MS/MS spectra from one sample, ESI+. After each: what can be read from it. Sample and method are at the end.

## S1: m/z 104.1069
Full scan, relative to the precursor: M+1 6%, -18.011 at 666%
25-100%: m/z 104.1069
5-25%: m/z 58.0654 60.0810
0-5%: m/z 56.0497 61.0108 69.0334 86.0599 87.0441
[M]+ of C5H14NO; a weak lead is Choline, C[N+](C)(C)CCO or something close to it. Likely class: Organonitrogen compounds. (p = 0.67). tR 2.1 min. Collision energy 40.
Peaks:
  56.0497: C3H6N+ loss of C2H8O
  58.0654: C3H8N+ loss of C2H6O
  60.0810: C3H10N+ loss of C2H4O
  104.1069: precursor
Candidates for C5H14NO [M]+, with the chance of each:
  47% Choline, C[N+](C)(C)CCO
  53% none of these

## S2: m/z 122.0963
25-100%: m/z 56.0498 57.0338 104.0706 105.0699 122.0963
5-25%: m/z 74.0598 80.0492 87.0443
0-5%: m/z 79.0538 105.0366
The ion is C8H12N+. (p = 0.99) The spectrum may be mixed. tR 8.0 min. Collision energy 40.
Peaks:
  56.0498: C3H6N+ loss of C5H6
  80.0492: C5H6N+ loss of C3H6
  105.0699: C8H9+ loss of NH3
  122.0963: precursor
Candidates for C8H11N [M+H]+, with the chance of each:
  26% Phenethylamine, NCCc1ccccc1
  74% none of these

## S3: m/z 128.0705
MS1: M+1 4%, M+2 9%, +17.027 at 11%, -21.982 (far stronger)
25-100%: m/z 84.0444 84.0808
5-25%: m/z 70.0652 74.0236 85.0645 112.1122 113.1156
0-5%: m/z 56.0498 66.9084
Best ion formula, uncertain: C6H10NO2+. (p = 0.78). tR 9.4 min. Collision energy 40.
Peaks:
  70.0652: C4H8N+ loss of C2H2O2
  74.0236: C2H4NO2+ loss of C4H6
  84.0444: C4H6NO+ loss of C2H4O
  84.0808: C5H10N+ loss of CO2
  85.0645: C5H9O+ loss of HNCO

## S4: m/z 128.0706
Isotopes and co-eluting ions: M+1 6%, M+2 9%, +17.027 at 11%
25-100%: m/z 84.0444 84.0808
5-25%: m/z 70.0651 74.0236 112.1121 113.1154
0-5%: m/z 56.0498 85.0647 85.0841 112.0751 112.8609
Best ion formula, uncertain: C6H10NO2+. (p = 0.78). tR 8.2 min. Collision energy 40.
Peaks:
  70.0651: C4H8N+ loss of C2H2O2
  74.0236: C2H4NO2+ loss of C4H6
  84.0444: C4H6NO+ loss of C2H4O
  84.0808: C5H10N+ loss of CO2

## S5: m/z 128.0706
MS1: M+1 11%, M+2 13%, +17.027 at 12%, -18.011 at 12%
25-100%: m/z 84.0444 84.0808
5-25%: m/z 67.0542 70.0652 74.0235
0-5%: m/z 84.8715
Best ion formula, uncertain: C6H10NO2+. (p = 0.78). tR 11.5 min. Collision energy 40.
Peaks:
  67.0542: C5H7+ loss of CH3NO2
  70.0652: C4H8N+ loss of C2H2O2
  74.0235: C2H4NO2+ loss of C4H6
  84.0444: C4H6NO+ loss of C2H4O
  84.0808: C5H10N+ loss of CO2

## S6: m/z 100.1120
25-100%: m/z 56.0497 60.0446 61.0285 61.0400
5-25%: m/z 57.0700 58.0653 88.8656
Best ion formula, uncertain: C6H14N+. The call may need more than this one scan. Some main peaks are unassigned, so the spectrum may be mixed. The spectrum may be mixed. tR 6.1 min. Collision energy 40.

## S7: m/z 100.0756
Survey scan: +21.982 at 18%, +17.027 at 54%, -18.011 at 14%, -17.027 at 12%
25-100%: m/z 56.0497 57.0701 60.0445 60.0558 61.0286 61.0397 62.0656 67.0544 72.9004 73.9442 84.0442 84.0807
The ion is C5H10NO+. tR 4.2 min. Collision energy 40.

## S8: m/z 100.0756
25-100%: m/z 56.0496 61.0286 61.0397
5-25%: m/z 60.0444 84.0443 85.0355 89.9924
Best ion formula, uncertain: C5H10NO+. Some main peaks are unassigned, so the spectrum may be mixed. The spectrum may be mixed. tR 7.0 min. Collision energy 40.

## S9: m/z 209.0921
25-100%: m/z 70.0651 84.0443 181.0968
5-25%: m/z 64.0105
Best ion formula, uncertain: C10H13N2O3+. (p = 0.83). tR 12.4 min. Collision energy 40.
Peaks:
  70.0651: C4H8N+
  84.0443: C4H6NO+
  181.0968: C9H13N2O2+ loss of CO
Candidates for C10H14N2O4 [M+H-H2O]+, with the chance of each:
  14% PyroGlu-Pro, O=C1CCC(C(=O)N2CCCC2C(=O)O)N1
  86% none of these

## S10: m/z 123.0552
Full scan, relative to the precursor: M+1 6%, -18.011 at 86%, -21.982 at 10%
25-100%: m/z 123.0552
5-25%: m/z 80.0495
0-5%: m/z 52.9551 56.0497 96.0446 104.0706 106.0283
[M+H]+ of C6H6N2O; a weak lead is Nicotinamide, NC(=O)c1cccnc1 or something close to it. (p = 0.69). tR 13.7 min. Collision energy 40.
Peaks:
  56.0497: C3H6N+ loss of C3HNO
  80.0495: C5H6N+ loss of HNCO
  96.0446: C5H6NO+ loss of HCN
  106.0283: C6H4NO+ loss of NH3
  123.0552: precursor
Candidates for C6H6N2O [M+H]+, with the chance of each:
  43% Nicotinamide, NC(=O)c1cccnc1
  57% none of these

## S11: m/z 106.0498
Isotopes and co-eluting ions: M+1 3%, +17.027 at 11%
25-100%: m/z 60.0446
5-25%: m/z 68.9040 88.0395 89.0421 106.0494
Tentatively SERINE, NC(CO)C(=O)O (C3H7NO3, [M+H]+). (p = 0.51). tR 6.9 min. Collision energy 40.
Peaks:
  60.0446: C2H6NO+ loss of CH2O2
  88.0395: C3H6NO2+ loss of H2O
  106.0494: precursor
Candidates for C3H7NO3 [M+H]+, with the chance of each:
  51% SERINE, NC(CO)C(=O)O
  49% none of these

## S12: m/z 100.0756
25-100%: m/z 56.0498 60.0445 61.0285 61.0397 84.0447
The ion is C5H10NO+. Some main peaks are unassigned, so the spectrum may be mixed. The spectrum may be mixed. tR 6.3 min. Collision energy 40.

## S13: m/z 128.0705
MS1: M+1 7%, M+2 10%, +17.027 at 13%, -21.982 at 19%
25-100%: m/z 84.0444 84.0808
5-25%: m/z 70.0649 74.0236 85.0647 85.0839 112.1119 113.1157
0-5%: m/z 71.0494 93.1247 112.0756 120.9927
Best ion formula, uncertain: C6H10NO2+. (p = 0.78). tR 10.0 min. Collision energy 40.
Peaks:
  70.0649: C4H8N+ loss of C2H2O2
  74.0236: C2H4NO2+ loss of C4H6
  84.0444: C4H6NO+ loss of C2H4O
  84.0808: C5H10N+ loss of CO2
  85.0647: C5H9O+ loss of HNCO

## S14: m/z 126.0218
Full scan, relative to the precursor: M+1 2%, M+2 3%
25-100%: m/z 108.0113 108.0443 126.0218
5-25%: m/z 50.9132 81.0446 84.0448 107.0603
The ion is C2H8NO3S+. tR 9.1 min. Collision energy 40.

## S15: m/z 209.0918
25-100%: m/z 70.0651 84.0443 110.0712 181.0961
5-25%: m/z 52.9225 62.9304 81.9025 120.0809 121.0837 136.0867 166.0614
The ion is C10H13N2O3+. This scan alone may not settle the call. (p = 0.98) The spectrum may be mixed. tR 3.2 min. Collision energy 40.
Peaks:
  70.0651: C4H8N+
  84.0443: C4H6NO+
  120.0809: C8H10N+ loss of C2H3NO3
  181.0961: C9H13N2O2+ loss of CO
Candidates, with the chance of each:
  19% 1,7-diazatricyclo[7.3.0.03,7]dodecane-2,6,8-trione, O=C1C2CCC(=O)N2C(=O)C2CCCN12 as [M+H]+
  9% Cyclo(Pro-Glu), O=C(O)CCC1NC(=O)C2CCCN2C1=O as [M+H-H2O]+
  5% PyroGlu-Pro, O=C1CCC(C(=O)N2CCCC2C(=O)O)N1 as [M+H-H2O]+
  67% none of these

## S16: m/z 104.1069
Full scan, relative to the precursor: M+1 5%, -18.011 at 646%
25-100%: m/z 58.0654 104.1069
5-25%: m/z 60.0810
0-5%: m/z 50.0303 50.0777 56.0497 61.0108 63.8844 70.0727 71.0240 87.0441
Tentatively Choline, C[N+](C)(C)CCO (C5H14NO, [M]+). (p = 0.55). tR 3.5 min. Collision energy 40.
Peaks:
  56.0497: C3H6N+ loss of C2H8O
  58.0654: C3H8N+ loss of C2H6O
  60.0810: C3H10N+ loss of C2H4O
  104.1069: precursor
Candidates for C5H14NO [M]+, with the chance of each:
  55% Choline, C[N+](C)(C)CCO
  45% none of these

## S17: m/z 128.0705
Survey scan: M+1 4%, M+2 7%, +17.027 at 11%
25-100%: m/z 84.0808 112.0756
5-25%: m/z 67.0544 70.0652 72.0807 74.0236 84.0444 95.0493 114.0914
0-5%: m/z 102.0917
Best ion formula, uncertain: C6H10NO2+. (p = 0.78). tR 4.9 min. Collision energy 40.
Peaks:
  67.0544: C5H7+ loss of CH3NO2
  70.0652: C4H8N+ loss of C2H2O2
  72.0807: C4H10N+ loss of C2O2
  74.0236: C2H4NO2+ loss of C4H6
  84.0444: C4H6NO+ loss of C2H4O
  84.0808: C5H10N+ loss of CO2

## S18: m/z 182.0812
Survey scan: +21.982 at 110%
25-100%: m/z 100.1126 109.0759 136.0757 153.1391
Best ion formula, uncertain: C9H12NO3+. tR 12.3 min. Collision energy 40.

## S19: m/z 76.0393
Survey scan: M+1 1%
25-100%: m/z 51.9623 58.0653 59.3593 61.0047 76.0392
Best ion formula, uncertain: C2H6NO2+. Some main peaks are unassigned, so the spectrum may be mixed. tR 6.1 min. Collision energy 40.

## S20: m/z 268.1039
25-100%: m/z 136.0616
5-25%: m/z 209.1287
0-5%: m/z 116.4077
[M+H]+ of C10H13N5O4; probably Adenosine, Nc1ncnc2c1ncn2C1OC(CO)C(O)C1O or a near isomer. (p = 0.72). tR 3.8 min. Collision energy 40.
Peaks:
  136.0616: C5H6N5+
Candidates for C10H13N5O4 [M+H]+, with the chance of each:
  41% Adenosine, Nc1ncnc2c1ncn2C1OC(CO)C(O)C1O
  59% none of these

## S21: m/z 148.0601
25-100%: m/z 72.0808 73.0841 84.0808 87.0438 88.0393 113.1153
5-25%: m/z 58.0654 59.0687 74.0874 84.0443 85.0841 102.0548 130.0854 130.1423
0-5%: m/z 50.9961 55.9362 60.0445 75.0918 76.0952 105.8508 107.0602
The ion is C5H10NO4+. The spectrum may be mixed. tR 7.7 min. Collision energy 40.

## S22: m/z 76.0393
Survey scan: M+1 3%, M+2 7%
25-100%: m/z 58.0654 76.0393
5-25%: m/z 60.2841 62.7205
The ion is C2H6NO2+. This scan alone may not settle the call. Some main peaks are unassigned, so the spectrum may be mixed. tR 12.7 min. Collision energy 40.

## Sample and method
Organism: Mus musculus
Instrument: Thermo Q Exactive Orbitrap
Extract: 80% methanol
Material: T cells
Sample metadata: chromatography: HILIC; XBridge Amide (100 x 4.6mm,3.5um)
